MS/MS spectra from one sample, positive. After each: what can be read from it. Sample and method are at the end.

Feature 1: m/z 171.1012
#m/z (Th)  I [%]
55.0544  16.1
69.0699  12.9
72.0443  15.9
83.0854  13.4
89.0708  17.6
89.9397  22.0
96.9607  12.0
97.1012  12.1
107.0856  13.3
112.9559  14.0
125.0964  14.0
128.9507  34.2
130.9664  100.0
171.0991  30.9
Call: The ion is C9H15O3+. This scan alone may not settle the call. Much of the strong signal is not assigned to this ion. Eluted at 9.5 min.

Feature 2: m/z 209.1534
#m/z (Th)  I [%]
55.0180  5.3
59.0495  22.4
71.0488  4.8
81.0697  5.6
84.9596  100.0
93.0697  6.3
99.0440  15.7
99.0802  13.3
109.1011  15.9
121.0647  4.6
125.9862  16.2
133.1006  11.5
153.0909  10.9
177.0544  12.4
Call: The ion is C13H21O2+. Much of the strong signal is not assigned to this ion. Eluted at 9.5 min.

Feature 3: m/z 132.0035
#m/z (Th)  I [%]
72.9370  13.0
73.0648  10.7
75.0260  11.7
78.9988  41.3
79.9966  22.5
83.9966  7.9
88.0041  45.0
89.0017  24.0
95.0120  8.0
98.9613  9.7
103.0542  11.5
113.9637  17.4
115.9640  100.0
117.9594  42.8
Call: By mass alone: 95.0120 C5H3O2+. Formula: undetermined. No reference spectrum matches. Eluted at 9.6 min.

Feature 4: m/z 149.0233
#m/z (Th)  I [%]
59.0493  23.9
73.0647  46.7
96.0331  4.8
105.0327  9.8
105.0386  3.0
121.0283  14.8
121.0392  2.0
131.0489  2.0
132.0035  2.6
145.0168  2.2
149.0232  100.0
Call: Best ion formula, uncertain: C8H5O3+. May be an in-source fragment. Eluted at 9.6 min.

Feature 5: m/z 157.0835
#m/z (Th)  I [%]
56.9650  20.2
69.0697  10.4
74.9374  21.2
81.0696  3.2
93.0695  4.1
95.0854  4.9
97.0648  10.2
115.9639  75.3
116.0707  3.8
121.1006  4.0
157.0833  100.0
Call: Best ion formula, uncertain: C6H14NaO3+. This spectrum alone may not be enough to confirm it. Eluted at 9.6 min.

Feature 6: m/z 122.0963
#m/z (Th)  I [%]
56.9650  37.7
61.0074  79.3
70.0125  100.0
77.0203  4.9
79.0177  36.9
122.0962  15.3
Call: Best ion formula, uncertain: C8H12N+. This spectrum alone may not be enough to confirm it. Much of the strong signal is not assigned to this ion. Eluted at 9.6 min.

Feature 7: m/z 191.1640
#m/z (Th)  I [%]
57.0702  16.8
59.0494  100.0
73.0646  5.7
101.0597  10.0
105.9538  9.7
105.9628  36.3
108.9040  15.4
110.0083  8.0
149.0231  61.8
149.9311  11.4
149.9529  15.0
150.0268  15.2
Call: Ion C10H23O3+, likely [M+H]+ of C10H22O3; structure open. Much of the strong signal is not assigned to this ion. Eluted at 9.6 min.

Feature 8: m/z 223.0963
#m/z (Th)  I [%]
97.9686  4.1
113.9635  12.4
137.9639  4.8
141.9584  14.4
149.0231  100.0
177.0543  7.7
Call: [M+H]+ of C12H14O4; best candidate, uncertain: Diethyl phthalate, CCOC(=O)c1ccccc1C(=O)OCC. Class: Benzene and substituted derivatives. Eluted at 9.6 min.
Annotated peaks: 149.0231 C8H5O3+ loss of C4H10O; 177.0543 C10H9O3+ loss of C2H6O
Possible structures for C12H14O4 [M+H]+ (probability): Diethyl phthalate, CCOC(=O)c1ccccc1C(=O)OCC: 63%; not listed: 37%

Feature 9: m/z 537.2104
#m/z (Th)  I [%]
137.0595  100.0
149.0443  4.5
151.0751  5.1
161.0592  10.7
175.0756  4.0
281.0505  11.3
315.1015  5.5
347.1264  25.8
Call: The ion is C30H33O9+. This scan alone may not settle the call. Eluted at 9.6 min.
Annotated peaks: 137.0595 C8H9O2+; 149.0443 C5H9O5+; 151.0751 C9H11O2+; 161.0592 C10H9O2+; 175.0756 C11H11O2+; 315.1015 C21H15O3+; 347.1264 C22H19O4+ loss of C8H14O5

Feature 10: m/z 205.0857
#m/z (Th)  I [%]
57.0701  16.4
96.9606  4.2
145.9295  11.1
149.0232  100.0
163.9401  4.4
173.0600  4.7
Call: [M+H-H2O]+ of C12H14O4; best candidate, uncertain: Monobutyl phthalate, CCCCOC(=O)c1ccccc1C(=O)O. Eluted at 9.6 min.
Annotated peaks: 57.0701 C4H9+ loss of C8H4O3; 149.0232 C8H5O3+ loss of C4H8; 173.0600 C11H9O2+ loss of CH4O
Possible structures for C12H14O4 [M+H-H2O]+ (probability): Monobutyl phthalate, CCCCOC(=O)c1ccccc1C(=O)O: 53%; not listed: 47%

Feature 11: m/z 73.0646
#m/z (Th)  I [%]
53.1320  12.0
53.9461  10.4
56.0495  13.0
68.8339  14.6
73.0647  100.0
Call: The ion is C4H9O+. This scan alone may not settle the call. Eluted at 9.7 min.

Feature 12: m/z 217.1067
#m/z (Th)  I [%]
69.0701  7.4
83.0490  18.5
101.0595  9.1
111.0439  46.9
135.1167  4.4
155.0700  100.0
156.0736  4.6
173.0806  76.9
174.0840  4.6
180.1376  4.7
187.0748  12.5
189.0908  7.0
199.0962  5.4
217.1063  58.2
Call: [M+H]+ of C10H16O5; a weak lead is Lactone G (AA-DEG), O=C1CCCCC(=O)OCCOCCO1 or something close to it. Eluted at 9.7 min.
Annotated peaks: 69.0701 C5H9+ loss of C5H8O5; 83.0490 C5H7O+ loss of C5H10O4; 101.0595 C5H9O2+ loss of C5H8O3; 111.0439 C6H7O2+ loss of C4H10O3; 155.0700 C8H11O3+ loss of C2H6O2; 173.0806 C8H13O4+ loss of C2H4O; 199.0962 C10H15O4+ loss of H2O; 217.1063 C10H17O5+ (precursor)
Possible structures (probability): Lactone G (AA-DEG), O=C1CCCCC(=O)OCCOCCO1 as [M+H]+: 46%; bis(2-hydroxyethyl) hexanedioate, O=C(CCCCC(=O)OCCO)OCCO as [M+H-H2O]+: 7%; 6-[2-(2-hydroxyethoxy)ethoxy]-6-oxohexanoic acid, O=C(O)CCCCC(=O)OCCOCCO as [M+H-H2O]+: 6%; not listed: 41%

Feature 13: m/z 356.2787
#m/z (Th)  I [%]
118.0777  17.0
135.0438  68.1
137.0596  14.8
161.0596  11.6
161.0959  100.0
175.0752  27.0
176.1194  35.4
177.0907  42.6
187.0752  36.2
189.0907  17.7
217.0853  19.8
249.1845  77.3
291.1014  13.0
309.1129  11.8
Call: Ion C20H38NO4+, likely [M+NH4]+ of C20H34O4; structure open. This scan alone may not settle the call. Eluted at 9.7 min.
Annotated peaks: 118.0777 C9H10+•; 135.0438 C8H7O2+; 137.0596 C8H9O2+; 161.0596 C10H9O2+ loss of C10H29NO2; 161.0959 C11H13O+ loss of C9H25NO3; 175.0752 C11H11O2+ loss of C9H27NO2; 176.1194 C12H16O+•; 177.0907 C11H13O2+ loss of C9H25NO2; 189.0907 C12H13O2+ loss of C8H25NO2
Possible structures for C20H34O4 [M+NH4]+ (probability): 1,4-bis(2-tert-butylperoxypropan-2-yl)benzene, CC(C)(C)OOC(C)(C)c1ccc(C(C)(C)OOC(C)(C)C)cc1: 35%; not listed: 65%

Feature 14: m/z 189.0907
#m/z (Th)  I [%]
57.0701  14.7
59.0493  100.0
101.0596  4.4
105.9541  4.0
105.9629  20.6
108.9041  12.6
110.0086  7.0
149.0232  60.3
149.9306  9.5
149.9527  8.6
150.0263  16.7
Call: Best ion formula, uncertain: C12H13O2+. May be an in-source fragment. Eluted at 9.7 min.
Annotated peaks: 57.0701 C4H9+ loss of C8H4O2; 59.0493 C3H7O+ loss of C9H6O; 101.0596 C5H9O2+ loss of C7H4

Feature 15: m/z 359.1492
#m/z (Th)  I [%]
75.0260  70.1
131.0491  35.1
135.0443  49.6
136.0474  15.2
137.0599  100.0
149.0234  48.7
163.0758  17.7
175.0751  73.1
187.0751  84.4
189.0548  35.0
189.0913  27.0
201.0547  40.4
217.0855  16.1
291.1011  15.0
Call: [M+H]+ of C20H22O6; a weak lead is COc1cc(C2OC(c3ccc4c(c3)OCO4)C(CO)C2C)ccc1O or something close to it. Eluted at 9.7 min.
Annotated peaks: 131.0491 C9H7O+; 135.0443 C8H7O2+; 137.0599 C8H9O2+; 149.0234 C8H5O3+; 163.0758 C10H11O2+ loss of C10H12O4; 175.0751 C11H11O2+ loss of C9H12O4; 187.0751 C12H11O2+ loss of C8H12O4; 189.0548 C11H9O3+ loss of C9H14O3; 189.0913 C12H13O2+ loss of C8H10O4; 201.0547 C12H9O3+ loss of C8H14O3; 217.0855 C13H13O3+ loss of C7H10O3; 291.1011 C19H15O3+ loss of CH8O3
Possible structures for C20H22O6 [M+H]+ (probability): pinoresinol, COc1cc(C2OCC3C(c4ccc(O)c(OC)c4)OCC23)ccc1O: 17%; COc1cc(C2OC(c3ccc4c(c3)OCO4)C(CO)C2C)ccc1O: 4%; COc1cc(CC2COC(c3ccc4c(c3)OCO4)C2CO)ccc1O: 3%; not listed: 76%

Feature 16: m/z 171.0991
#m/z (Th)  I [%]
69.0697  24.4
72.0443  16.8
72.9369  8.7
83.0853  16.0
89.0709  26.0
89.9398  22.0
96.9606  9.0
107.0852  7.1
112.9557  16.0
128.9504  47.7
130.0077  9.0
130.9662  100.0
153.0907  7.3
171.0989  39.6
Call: The ion is C7H16NaO3+. Another ion of the same compound would help confirm this. Much of the strong signal is not assigned to this ion. Eluted at 9.7 min.

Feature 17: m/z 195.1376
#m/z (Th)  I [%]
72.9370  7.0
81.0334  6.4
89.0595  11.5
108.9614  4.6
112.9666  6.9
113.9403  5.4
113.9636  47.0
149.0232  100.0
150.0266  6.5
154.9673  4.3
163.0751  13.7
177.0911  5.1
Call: Best ion formula, uncertain: C12H19O2+. Much of the strong signal is not assigned to this ion. Eluted at 9.7 min.

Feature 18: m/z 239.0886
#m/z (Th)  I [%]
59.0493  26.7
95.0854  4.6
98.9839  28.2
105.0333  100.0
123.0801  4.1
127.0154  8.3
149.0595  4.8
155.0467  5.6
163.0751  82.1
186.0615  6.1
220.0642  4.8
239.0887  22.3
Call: [M+Na]+ of C10H16O5; best candidate, uncertain: Lactone G (AA-DEG), O=C1CCCCC(=O)OCCOCCO1. Another ion of the same compound would help confirm this. Eluted at 9.8 min.
Annotated peaks: 59.0493 C3H7O+ loss of C7H9NaO4; 95.0854 C7H11+ loss of C3H5NaO5; 105.0333 C7H5O+ loss of C3H11NaO4; 123.0801 C8H11O+ loss of C2H5NaO4; 149.0595 C9H9O2+ loss of CH7NaO3; 163.0751 C10H11O2+ loss of H5NaO3; 239.0887 C10H16NaO5+ (precursor)

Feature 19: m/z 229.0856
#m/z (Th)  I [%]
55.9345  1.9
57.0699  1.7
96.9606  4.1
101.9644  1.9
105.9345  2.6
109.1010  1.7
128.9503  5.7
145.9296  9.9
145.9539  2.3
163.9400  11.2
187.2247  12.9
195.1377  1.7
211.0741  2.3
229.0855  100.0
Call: Best ion formula, uncertain: C14H13O3+. Eluted at 9.8 min.

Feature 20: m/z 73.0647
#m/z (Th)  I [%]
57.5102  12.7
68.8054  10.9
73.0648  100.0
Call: The ion is C4H9O+. This scan alone may not settle the call. Eluted at 9.8 min.

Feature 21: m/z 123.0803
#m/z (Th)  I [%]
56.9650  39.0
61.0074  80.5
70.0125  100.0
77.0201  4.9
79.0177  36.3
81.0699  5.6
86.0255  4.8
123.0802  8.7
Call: Ion C8H11O+, likely [M+H]+ of C8H10O; structure open. Much of the strong signal is not assigned to this ion. Eluted at 9.8 min.

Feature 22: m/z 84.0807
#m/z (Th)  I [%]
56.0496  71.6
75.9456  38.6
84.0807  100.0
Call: Ion C5H10N+, likely [M+H]+ of C5H9N; structure open. This scan alone may not settle the call. Eluted at 9.9 min.
Annotated peaks: 56.0496 C3H6N+ loss of C2H4; 84.0807 C5H10N+ (precursor)
Possible structures for C5H9N [M+H]+ (probability): Pentanenitrile, CCCCC#N: 23%; 2-Methylbutyronitrile, CCC(C)C#N: 8%; 1-methyl-1-azaspiro[2.2]pentane, CN1CC12CC2: 3%; not listed: 66%

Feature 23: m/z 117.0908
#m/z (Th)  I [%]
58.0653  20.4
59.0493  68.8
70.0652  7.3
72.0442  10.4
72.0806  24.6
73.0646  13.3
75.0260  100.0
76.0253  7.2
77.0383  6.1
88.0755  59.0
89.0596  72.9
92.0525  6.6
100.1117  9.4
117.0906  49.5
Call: Best ion formula, uncertain: C6H13O2+. May be an in-source fragment. Eluted at 9.9 min.

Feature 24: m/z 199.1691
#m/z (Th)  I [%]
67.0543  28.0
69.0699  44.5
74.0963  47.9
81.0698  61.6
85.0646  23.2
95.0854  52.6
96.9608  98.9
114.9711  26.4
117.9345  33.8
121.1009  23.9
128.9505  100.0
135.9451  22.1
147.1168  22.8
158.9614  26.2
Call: Ion C12H23O2+, likely [M+H]+ of C12H22O2; structure open. Much of the strong signal is not assigned to this ion. Eluted at 9.9 min.

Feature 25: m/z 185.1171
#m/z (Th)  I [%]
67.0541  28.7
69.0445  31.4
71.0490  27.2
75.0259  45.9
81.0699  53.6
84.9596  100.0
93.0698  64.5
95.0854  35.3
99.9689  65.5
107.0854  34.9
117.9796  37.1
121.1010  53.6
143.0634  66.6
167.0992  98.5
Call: Ion C10H17O3+, likely [M+H]+ of C10H16O3; structure open. Much of the strong signal is not assigned to this ion. Eluted at 9.9 min.

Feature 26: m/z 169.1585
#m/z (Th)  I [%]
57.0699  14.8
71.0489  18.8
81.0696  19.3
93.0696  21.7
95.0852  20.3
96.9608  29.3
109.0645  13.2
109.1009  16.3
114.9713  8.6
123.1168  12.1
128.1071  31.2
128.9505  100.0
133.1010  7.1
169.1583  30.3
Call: Ion C11H21O+, likely [M+H]+ of C11H20O; structure open. Much of the strong signal is not assigned to this ion. Eluted at 9.9 min.

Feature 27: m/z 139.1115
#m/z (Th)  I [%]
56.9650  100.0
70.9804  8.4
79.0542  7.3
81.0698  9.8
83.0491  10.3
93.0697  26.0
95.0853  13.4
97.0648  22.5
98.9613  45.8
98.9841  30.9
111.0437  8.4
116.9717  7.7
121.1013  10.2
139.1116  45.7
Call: The ion is C9H15O+. Much of the strong signal is not assigned to this ion. Eluted at 9.9 min.

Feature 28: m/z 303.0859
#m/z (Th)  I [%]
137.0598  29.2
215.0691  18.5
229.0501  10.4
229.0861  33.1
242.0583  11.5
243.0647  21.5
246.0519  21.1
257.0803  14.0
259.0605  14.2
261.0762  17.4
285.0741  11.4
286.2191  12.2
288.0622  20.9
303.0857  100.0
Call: Ion C16H15O6+, likely [M+H]+ of C16H14O6; structure open. Eluted at 9.9 min.
Annotated peaks: 137.0598 C8H9O2+ loss of C8H6O4; 215.0691 C13H11O3+ loss of C3H4O3; 229.0501 C13H9O4+ loss of C3H6O2; 229.0861 C14H13O3+ loss of C2H2O3; 243.0647 C14H11O4+ loss of C2H4O2; 246.0519 C13H10O5+•; 257.0803 C15H13O4+ loss of CH2O2; 259.0605 C14H11O5+ loss of C2H4O; 261.0762 C14H13O5+ loss of C2H2O; 288.0622 C15H12O6+•; 303.0857 C16H15O6+ (precursor)

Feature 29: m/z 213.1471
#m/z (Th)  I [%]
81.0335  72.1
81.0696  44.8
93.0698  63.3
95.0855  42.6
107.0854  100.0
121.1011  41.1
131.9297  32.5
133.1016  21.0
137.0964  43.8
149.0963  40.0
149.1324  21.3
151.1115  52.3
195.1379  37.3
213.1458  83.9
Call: By mass alone: 151.1115 C10H15O+, 149.1324 C11H17+, 137.0964 C9H13O+, 121.1011 C9H13+, 107.0854 C8H11+, 95.0855 C7H11+, 93.0698 C7H9+, 81.0696 C6H9+, 81.0335 C5H5O+. Formula: undetermined. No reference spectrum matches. Eluted at 9.9 min.

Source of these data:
Organisms in the study include: Aspergillaceae sp., Meruliaceae sp.
Acquired on: Q Exactive Plus
Material: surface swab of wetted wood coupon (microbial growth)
Extract: ethanol swab extract
Method: reverse phase LC-MS/MS, Q Exactive Plus
Dataset: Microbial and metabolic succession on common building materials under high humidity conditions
Tags: metabolomics, built environment, wood
